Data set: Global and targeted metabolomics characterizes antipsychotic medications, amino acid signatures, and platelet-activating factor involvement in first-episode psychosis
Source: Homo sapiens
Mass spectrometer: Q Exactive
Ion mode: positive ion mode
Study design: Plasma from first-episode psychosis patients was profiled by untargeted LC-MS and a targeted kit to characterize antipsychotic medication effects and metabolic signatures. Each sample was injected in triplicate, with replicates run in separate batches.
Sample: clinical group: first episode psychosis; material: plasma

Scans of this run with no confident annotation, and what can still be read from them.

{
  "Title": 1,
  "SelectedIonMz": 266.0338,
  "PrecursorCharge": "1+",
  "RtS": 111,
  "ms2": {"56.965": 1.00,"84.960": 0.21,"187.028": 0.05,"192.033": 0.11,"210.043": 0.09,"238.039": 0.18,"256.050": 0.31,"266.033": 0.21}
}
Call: Reads as calcium adduct ion (CaC10H12NO5+).

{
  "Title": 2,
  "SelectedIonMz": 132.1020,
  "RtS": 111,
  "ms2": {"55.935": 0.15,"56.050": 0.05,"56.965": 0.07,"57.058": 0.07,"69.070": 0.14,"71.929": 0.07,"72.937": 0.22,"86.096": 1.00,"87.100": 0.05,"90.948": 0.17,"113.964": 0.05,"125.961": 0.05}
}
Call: [M+H]+ of C6H13NO2; a weak lead is Isoleucine, CCC(C)C(N)C(=O)O or something close to it. Likely class: Carboxylic acids and derivatives.
Ranked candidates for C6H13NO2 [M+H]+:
- Isoleucine, CCC(C)C(N)C(=O)O 62%
- Leucine, CC(C)CC(N)C(=O)O 6%
- other 32%
Peaks:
- 56.050 C3H6N+ loss of C3H8O2
- 69.070 C5H9+ loss of CH5NO2
- 86.096 C5H12N+ loss of CH2O2

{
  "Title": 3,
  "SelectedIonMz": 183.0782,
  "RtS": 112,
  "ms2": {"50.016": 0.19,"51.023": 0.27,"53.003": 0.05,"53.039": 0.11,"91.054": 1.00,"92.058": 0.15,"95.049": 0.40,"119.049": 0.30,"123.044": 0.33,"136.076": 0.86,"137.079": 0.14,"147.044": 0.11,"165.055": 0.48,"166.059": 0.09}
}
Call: Low-mass fragments fit 136.076 C8H10NO+, 123.044 C7H7O2+, 95.049 C6H7O+, 91.054 C7H7+, 53.039 C4H5+, 51.023 C4H3+. Possible markers: 136.076 (tyrosine immonium), 91.054 (benzyl or tropylium). No formula scored well. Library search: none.

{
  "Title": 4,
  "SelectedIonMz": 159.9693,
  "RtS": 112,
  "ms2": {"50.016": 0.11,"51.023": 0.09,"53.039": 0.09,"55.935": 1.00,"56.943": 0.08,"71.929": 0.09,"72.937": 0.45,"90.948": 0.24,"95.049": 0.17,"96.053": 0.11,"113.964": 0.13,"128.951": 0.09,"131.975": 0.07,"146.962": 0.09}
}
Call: Reads as iron adduct ion (FeC3H6NO3+).

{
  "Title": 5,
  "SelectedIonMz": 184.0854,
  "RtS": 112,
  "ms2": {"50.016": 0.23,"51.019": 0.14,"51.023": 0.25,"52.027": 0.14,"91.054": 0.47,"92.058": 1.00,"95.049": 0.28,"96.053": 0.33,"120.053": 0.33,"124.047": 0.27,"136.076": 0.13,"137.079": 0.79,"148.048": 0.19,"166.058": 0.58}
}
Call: Low-mass fragments fit 136.076 C8H10NO+, 91.054 C7H7+, 51.023 C4H3+. Possible markers: 91.054 (benzyl or tropylium). No formula scored well. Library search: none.

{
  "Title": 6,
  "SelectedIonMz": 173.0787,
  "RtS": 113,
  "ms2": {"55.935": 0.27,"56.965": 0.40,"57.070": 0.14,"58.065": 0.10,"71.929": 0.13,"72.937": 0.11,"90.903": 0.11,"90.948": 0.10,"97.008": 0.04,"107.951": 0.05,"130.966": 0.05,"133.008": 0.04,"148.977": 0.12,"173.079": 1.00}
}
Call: Low-mass fragments fit 57.070 C4H9+. No formula scored well. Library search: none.

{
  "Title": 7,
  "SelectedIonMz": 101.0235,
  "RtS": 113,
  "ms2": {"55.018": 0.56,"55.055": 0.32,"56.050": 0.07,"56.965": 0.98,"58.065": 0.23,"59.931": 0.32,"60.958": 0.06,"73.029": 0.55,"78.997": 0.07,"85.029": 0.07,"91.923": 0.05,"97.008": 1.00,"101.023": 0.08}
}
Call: Ion formula C4H5O3+; adduct and structure open. Some main peaks are unassigned, so the spectrum may be mixed.

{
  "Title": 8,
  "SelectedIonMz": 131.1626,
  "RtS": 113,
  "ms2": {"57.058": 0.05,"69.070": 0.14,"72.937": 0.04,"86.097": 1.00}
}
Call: No formula scored well. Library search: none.

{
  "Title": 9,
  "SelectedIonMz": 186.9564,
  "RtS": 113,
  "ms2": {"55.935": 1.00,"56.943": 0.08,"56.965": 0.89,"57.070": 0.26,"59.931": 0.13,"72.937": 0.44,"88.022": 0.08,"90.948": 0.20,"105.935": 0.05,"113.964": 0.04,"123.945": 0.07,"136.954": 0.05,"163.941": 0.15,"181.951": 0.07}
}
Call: Reads as inorganic or metal-containing ion.

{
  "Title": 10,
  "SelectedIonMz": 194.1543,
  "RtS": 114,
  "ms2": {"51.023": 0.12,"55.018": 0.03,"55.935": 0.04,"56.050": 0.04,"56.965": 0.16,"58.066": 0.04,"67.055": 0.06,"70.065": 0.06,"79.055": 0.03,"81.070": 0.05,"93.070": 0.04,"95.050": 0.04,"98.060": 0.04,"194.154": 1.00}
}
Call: Tentative composition C12H20NO+.
Ranked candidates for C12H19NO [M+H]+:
- 1-azatricyclo[7.3.1.05,13]tridecan-2-one, O=C1CCC2CCCC3CCCN1C32 22%
- other 78%
Peaks:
- 51.023 C4H3+
- 55.018 C3H3O+
- 56.050 C3H6N+
- 58.066 C3H8N+
- 67.055 C5H7+
- 70.065 C4H8N+
- 79.055 C6H7+
- 81.070 C6H9+
- 93.070 C7H9+
- 95.050 C6H7O+ loss of C6H13N
- 98.060 C5H8NO+ loss of C7H12
- 194.154 C12H20NO+ (precursor)

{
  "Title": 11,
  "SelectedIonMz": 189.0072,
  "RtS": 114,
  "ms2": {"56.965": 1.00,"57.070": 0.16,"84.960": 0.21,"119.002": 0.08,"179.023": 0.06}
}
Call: Reads as calcium adduct ion (CaC5H9O5+).

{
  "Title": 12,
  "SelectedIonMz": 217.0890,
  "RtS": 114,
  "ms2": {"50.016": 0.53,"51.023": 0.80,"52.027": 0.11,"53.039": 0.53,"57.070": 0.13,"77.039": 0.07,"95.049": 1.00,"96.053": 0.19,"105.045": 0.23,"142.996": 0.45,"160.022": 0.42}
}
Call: Low-mass fragments fit 95.049 C6H7O+, 57.070 C4H9+, 53.039 C4H5+, 51.023 C4H3+. Tentative formulas, best first: C10H17O3S+ (score 0.30, explains 56%). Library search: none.

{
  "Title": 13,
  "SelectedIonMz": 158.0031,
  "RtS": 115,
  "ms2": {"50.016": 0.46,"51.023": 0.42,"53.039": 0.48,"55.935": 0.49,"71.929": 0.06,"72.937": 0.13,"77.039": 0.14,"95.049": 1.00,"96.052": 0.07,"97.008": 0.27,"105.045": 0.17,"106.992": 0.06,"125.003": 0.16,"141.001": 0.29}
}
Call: No formula scored well. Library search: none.

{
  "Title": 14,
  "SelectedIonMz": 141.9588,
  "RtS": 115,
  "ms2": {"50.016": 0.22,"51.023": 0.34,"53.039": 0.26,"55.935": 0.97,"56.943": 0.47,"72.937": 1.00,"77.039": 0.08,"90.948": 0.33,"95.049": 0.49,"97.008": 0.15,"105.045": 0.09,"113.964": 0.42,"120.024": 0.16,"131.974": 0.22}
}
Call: Reads as iron adduct ion (FeC3H4NO2+).

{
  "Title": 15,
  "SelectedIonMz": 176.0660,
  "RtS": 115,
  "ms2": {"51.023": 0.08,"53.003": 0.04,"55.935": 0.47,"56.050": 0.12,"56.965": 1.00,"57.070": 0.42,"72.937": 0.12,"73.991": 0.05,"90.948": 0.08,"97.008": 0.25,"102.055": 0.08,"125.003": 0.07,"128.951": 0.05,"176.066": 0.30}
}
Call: Low-mass fragments fit 102.055 C4H8NO2+. No formula scored well. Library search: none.

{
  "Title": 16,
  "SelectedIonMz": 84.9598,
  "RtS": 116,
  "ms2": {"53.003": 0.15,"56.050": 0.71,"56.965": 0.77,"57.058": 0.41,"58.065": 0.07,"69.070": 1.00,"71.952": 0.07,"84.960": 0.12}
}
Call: Precursor loses CO to 56.965. No formula scored well. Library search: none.

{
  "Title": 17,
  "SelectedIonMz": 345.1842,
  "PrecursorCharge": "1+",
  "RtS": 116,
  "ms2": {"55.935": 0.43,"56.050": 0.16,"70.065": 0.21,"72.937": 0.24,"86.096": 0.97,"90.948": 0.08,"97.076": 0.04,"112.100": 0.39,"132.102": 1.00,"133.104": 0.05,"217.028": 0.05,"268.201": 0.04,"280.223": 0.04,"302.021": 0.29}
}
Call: Low-mass fragments fit 132.102 C6H14NO2+, 86.096 C5H12N+, 70.065 C4H8N+, 56.050 C3H6N+. Possible markers: 86.096 (leucine or isoleucine immonium), 70.065 (proline immonium). No formula scored well. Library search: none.

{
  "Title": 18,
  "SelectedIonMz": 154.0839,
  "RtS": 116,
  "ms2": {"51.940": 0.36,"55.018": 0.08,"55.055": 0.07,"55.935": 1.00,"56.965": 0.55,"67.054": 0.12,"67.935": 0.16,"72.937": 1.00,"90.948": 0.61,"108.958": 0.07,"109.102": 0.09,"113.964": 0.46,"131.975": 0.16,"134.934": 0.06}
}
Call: Tentative composition C6H13NNaO2+. This ion alone may not settle the call. Some main peaks are unassigned, so the spectrum may be mixed.

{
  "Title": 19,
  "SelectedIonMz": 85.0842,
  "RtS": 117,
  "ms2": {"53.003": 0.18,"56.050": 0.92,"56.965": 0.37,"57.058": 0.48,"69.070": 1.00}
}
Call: Tentative composition C5H10N+. What was isolated is the M+1 isotope of that ion.

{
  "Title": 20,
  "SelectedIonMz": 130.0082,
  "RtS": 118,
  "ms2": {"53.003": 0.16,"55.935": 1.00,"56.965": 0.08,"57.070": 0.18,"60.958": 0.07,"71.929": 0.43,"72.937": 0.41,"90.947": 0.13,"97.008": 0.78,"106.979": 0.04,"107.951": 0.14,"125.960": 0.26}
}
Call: Reads as inorganic or metal-containing ion.

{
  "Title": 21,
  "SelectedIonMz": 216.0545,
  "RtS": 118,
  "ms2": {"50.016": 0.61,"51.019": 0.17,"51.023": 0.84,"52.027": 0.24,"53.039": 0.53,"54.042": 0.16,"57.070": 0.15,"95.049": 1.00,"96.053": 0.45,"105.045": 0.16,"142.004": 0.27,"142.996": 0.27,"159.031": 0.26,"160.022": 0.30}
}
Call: Low-mass fragments fit 105.045 C6H5N2+, 95.049 C6H7O+, 57.070 C4H9+, 53.039 C4H5+, 51.023 C4H3+. No formula scored well. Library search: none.

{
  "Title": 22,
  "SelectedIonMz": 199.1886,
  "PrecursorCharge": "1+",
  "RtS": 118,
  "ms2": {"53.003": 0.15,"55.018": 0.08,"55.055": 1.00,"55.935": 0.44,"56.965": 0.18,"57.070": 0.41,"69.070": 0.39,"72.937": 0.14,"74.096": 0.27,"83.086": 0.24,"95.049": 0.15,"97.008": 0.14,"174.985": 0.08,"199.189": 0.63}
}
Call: Low-mass fragments fit 74.096 C4H12N+. No formula scored well. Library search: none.

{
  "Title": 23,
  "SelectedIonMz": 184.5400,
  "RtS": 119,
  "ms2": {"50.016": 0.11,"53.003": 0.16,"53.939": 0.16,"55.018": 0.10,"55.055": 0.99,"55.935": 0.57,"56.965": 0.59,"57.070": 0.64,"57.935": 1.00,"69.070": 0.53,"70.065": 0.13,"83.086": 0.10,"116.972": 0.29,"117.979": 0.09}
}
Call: No formula scored well. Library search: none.

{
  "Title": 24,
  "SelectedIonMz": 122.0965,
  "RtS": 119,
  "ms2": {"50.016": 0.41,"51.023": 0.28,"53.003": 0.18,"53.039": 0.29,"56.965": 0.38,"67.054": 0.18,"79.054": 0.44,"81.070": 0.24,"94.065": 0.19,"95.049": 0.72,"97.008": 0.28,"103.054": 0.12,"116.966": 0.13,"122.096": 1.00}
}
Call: Ion formula C8H12N+; adduct and structure open.
Peaks:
- 50.016 C4H2+•
- 51.023 C4H3+ loss of C4H9N
- 53.039 C4H5+ loss of C4H7N
- 67.054 C5H7+ loss of C3H5N
- 79.054 C6H7+ loss of C2H5N
- 81.070 C6H9+ loss of C2H3N
- 94.065 C6H8N+ loss of C2H4
- 122.096 C8H12N+ (precursor)

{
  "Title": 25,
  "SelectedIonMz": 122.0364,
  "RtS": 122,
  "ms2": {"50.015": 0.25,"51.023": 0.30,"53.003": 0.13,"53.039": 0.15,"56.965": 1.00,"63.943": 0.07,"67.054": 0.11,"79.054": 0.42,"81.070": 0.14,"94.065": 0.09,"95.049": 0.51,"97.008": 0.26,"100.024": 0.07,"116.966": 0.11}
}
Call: Tentative composition C5H9KN+. This ion alone may not settle the call. Some main peaks are unassigned, so the spectrum may be mixed.

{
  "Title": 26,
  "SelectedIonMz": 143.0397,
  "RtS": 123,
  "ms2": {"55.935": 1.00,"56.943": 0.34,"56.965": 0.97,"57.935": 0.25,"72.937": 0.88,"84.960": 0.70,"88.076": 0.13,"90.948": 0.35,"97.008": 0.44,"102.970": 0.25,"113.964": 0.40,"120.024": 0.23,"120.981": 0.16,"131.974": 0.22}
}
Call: No formula scored well. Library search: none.

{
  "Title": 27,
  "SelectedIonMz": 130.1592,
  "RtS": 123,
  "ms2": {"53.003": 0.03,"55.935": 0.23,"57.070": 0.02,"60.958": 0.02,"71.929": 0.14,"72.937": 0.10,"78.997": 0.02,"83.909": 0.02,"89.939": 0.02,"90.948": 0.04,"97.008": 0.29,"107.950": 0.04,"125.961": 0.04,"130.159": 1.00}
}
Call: Tentative composition C8H20N+. The call may need more than this one scan.

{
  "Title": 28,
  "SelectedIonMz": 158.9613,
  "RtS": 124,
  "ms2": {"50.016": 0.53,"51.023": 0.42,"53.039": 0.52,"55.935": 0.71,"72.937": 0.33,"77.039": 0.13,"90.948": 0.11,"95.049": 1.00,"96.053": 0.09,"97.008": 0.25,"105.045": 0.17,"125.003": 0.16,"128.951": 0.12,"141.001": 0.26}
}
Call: Reads as iron adduct ion (FeC3H5NO3+).

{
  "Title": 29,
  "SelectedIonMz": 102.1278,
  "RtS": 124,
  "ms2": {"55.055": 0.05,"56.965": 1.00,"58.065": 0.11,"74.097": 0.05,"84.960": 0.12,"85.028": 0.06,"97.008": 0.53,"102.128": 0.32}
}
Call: C6H16N+; most likely C6H15N as [M+H]+. No structure assigned. Some main peaks are unassigned, so the spectrum may be mixed.
